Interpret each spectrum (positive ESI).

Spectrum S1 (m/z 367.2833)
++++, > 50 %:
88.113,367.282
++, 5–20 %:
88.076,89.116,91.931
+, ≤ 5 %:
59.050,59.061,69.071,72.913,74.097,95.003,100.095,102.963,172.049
By mass alone: 88.113 C5H14N+, 88.076 C4H10NO+, 59.061 C2H7N2+. Retention time: 5.9 min.

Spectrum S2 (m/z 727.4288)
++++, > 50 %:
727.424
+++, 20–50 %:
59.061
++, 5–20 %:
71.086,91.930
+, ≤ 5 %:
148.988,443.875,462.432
Best ion formula, uncertain: C36H64NaO13+. Another ion of the same compound would help confirm this. Retention time: 5.8 min.

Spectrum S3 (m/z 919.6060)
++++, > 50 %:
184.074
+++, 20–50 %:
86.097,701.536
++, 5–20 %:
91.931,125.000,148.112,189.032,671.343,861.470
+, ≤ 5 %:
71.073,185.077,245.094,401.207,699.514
By mass alone: 148.112 C10H14N+, 86.097 C5H12N+. Retention time: 5.6 min.

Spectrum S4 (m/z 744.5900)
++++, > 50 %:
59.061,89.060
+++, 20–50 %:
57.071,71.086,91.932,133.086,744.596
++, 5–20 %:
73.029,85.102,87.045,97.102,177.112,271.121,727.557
By mass alone: 97.102 C7H13+, 89.060 C4H9O2+, 87.045 C4H7O2+, 85.102 C6H13+, 73.029 C3H5O2+, 71.086 C5H11+, 59.061 C2H7N2+, 57.071 C4H9+. Retention time: 5.7 min.

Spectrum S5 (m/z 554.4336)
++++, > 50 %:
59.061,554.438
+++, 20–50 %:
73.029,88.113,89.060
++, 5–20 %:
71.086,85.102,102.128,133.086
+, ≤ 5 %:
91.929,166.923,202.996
By mass alone: 102.128 C6H16N+, 89.060 C4H9O2+, 88.113 C5H14N+, 85.102 C6H13+, 73.029 C3H5O2+, 71.086 C5H11+, 59.061 C2H7N2+. Retention time: 5.8 min.

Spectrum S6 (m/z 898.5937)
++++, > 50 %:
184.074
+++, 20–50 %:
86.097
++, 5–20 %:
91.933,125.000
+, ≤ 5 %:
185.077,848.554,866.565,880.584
Likely the lipid PC 44:10;O (C52H84NO9P, [M+H]+). (p = 0.84). Retention time: 5.6 min.
Peaks:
  86.097 C5H12N+
  125.000 C2H6O4P+
  880.584 C52H83NO8P+ (H2O lost)

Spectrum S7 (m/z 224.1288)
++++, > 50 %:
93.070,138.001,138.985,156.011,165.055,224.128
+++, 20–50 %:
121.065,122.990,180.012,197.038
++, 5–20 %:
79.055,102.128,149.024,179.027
Best ion formula, uncertain: C12H18NO3+. Some main peaks are unassigned, so the spectrum may be mixed. Retention time: 5.8 min.

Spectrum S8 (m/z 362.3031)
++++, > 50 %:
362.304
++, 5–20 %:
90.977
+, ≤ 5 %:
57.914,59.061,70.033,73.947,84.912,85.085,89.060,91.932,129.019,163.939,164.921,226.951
Composition C21H41NNaO2+; not identified further. Another ion of the same compound would help confirm this. Retention time: 5.6 min.

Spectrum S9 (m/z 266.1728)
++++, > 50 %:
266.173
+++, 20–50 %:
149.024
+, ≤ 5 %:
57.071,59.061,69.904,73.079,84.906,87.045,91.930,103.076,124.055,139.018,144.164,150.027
Composition C13H25NNaO3+; not identified further. Another ion of the same compound would help confirm this. Retention time: 5.6 min.

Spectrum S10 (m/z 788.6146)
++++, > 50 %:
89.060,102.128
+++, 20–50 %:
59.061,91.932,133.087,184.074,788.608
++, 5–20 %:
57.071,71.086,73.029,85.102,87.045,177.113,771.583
By mass alone: 102.128 C6H16N+, 89.060 C4H9O2+, 87.045 C4H7O2+, 85.102 C6H13+, 73.029 C3H5O2+, 71.086 C5H11+, 59.061 C2H7N2+, 57.071 C4H9+. Retention time: 5.7 min.

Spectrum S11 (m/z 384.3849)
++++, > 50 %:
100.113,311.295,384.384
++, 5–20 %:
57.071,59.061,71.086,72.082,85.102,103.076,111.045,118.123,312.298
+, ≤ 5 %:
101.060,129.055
Tentatively Diethylaminoethyl stearate, CCCCCCCCCCCCCCCCCC(=O)OCCN(CC)CC or a related isomer (C24H49NO2, [M+H]+). (p = 0.58). Retention time: 5.7 min.
Ranked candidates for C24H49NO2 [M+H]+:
  Diethylaminoethyl stearate, CCCCCCCCCCCCCCCCCC(=O)OCCN(CC)CC: 58%
  none of these: 42%
Peaks:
  57.071 C4H9+
  71.086 C5H11+
  72.082 C4H10N+
  85.102 C6H13+
  100.113 C6H14N+
  101.060 C5H9O2+
  103.076 C5H11O2+
  118.123 C6H16NO+
  311.295 C20H39O2+ (C4H11N lost)
  384.384 C24H50NO2+ (precursor)

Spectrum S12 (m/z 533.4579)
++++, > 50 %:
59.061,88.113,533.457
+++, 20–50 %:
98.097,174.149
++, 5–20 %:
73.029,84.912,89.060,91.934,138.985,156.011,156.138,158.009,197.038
Best ion formula, uncertain: C32H62NaO4+. Another ion of the same compound would help confirm this. Some main peaks are unassigned, so the spectrum may be mixed. Retention time: 5.8 min.

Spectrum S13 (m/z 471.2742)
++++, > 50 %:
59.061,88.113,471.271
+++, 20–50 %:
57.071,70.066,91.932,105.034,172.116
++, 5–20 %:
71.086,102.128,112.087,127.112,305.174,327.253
By mass alone: 102.128 C6H16N+, 88.113 C5H14N+, 71.086 C5H11+, 70.066 C4H8N+, 59.061 C2H7N2+, 57.071 C4H9+. Retention time: 5.8 min.

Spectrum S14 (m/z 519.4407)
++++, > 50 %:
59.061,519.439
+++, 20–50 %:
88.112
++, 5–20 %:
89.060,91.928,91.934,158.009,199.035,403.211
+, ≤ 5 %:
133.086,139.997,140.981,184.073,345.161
Composition C31H60NaO4+; not identified further. Another ion of the same compound would help confirm this. Retention time: 5.7 min.

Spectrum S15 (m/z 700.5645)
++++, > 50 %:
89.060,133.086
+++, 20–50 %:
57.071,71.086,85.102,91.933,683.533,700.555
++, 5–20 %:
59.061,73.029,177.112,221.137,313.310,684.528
By mass alone: 89.060 C4H9O2+, 85.102 C6H13+, 73.029 C3H5O2+, 71.086 C5H11+, 59.061 C2H7N2+, 57.071 C4H9+. Retention time: 5.8 min.

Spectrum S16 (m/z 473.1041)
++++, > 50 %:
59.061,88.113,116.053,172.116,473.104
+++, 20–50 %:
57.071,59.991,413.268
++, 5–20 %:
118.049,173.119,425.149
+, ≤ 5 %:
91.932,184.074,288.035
By mass alone: 88.113 C5H14N+, 59.061 C2H7N2+, 57.071 C4H9+. Retention time: 5.7 min.

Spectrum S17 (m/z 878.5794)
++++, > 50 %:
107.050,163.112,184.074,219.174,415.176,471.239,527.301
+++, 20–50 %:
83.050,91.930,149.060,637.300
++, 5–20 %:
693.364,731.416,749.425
By mass alone: 83.050 C5H7O+. Retention time: 5.6 min.

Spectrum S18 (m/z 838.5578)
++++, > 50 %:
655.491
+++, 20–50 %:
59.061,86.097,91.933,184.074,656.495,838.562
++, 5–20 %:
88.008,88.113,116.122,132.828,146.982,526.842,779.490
Best ion formula, uncertain: C46H81NO10P+. Class: Glycerophospholipids. (p = 0.54). Retention time: 5.6 min.
Peaks:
  86.097 C5H12N+
  88.113 C5H14N+
  779.490 C43H72O10P+ (C3H9N lost)
  838.562 C46H81NO10P+ (precursor)

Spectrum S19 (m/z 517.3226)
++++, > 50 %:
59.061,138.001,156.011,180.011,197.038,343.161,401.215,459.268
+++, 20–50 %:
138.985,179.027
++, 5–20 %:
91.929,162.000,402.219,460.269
By mass alone: 59.061 C2H7N2+. Retention time: 5.7 min.

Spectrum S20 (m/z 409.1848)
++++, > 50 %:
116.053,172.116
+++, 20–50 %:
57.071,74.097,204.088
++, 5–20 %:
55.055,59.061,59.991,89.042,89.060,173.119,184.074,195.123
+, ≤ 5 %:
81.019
By mass alone: 89.060 C4H9O2+, 74.097 C4H12N+, 59.061 C2H7N2+, 57.071 C4H9+, 55.055 C4H7+. Retention time: 5.7 min.

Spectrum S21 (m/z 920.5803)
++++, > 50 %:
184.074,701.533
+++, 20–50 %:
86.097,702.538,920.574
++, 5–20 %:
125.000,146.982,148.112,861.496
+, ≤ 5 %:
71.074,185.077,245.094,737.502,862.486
Best ion formula, uncertain: C52H84NNaO9P+. Another ion of the same compound would help confirm this. (p = 0.81). Retention time: 5.6 min.
Peaks:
  86.097 C5H12N+
  146.982 C2H5NaO4P+
  148.112 C10H14N+
  920.574 C52H84NNaO9P+ (precursor)

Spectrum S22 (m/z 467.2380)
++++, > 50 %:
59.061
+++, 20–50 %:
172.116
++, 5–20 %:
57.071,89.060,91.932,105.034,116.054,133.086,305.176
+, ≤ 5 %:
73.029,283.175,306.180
By mass alone: 89.060 C4H9O2+, 59.061 C2H7N2+, 57.071 C4H9+. Retention time: 5.8 min.

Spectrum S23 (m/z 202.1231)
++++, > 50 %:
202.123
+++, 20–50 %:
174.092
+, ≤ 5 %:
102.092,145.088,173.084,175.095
[M+H]+ of C13H15NO; best candidate, uncertain: 6-ethoxy-2,4-dimethylquinoline, CCOc1ccc2nc(C)cc(C)c2c1. Class: Quinolines and derivatives. (p = 0.67). Retention time: 5.6 min.
Ranked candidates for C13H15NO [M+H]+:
  6-ethoxy-2,4-dimethylquinoline, CCOc1ccc2nc(C)cc(C)c2c1: 67%
  none of these: 33%
Peaks:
  174.092 C11H12NO+ (C2H4 lost)
  202.123 C13H16NO+ (precursor)

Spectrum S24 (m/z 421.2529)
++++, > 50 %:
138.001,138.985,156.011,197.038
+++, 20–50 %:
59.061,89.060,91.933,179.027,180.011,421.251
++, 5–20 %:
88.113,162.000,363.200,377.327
By mass alone: 89.060 C4H9O2+, 88.113 C5H14N+, 59.061 C2H7N2+. Retention time: 5.8 min.

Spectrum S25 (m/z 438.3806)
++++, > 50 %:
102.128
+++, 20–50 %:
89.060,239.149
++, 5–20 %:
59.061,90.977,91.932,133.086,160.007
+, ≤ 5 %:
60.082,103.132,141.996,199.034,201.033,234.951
Best ion formula, uncertain: C23H52NO6+. Class: Organooxygen compounds. (p = 0.76). Retention time: 5.7 min.
Peaks:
  239.149 C10H23O6+

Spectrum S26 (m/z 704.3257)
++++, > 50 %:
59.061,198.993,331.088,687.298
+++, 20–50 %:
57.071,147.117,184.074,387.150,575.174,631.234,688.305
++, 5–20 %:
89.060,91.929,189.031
By mass alone: 147.117 C11H15+, 89.060 C4H9O2+, 59.061 C2H7N2+, 57.071 C4H9+. Retention time: 5.6 min.

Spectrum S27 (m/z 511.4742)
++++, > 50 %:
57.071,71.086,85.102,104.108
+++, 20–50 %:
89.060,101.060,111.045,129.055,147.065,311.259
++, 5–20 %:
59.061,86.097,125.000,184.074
By mass alone: 104.108 C5H14NO+, 89.060 C4H9O2+, 86.097 C5H12N+, 85.102 C6H13+, 71.086 C5H11+, 59.061 C2H7N2+, 57.071 C4H9+. Retention time: 5.7 min.

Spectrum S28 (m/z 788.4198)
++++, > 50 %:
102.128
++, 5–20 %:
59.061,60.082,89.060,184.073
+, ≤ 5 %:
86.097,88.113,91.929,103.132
By mass alone: 102.128 C6H16N+, 89.060 C4H9O2+, 60.082 C3H10N+, 59.061 C2H7N2+. Retention time: 5.6 min.

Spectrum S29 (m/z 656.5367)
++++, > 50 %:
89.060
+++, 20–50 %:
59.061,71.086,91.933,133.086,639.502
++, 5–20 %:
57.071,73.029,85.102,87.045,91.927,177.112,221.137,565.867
By mass alone: 89.060 C4H9O2+, 87.045 C4H7O2+, 85.102 C6H13+, 73.029 C3H5O2+, 71.086 C5H11+, 59.061 C2H7N2+, 57.071 C4H9+. Retention time: 5.9 min.

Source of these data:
Organism: Homo sapiens
Acquired on: Q-Exactive
Preparation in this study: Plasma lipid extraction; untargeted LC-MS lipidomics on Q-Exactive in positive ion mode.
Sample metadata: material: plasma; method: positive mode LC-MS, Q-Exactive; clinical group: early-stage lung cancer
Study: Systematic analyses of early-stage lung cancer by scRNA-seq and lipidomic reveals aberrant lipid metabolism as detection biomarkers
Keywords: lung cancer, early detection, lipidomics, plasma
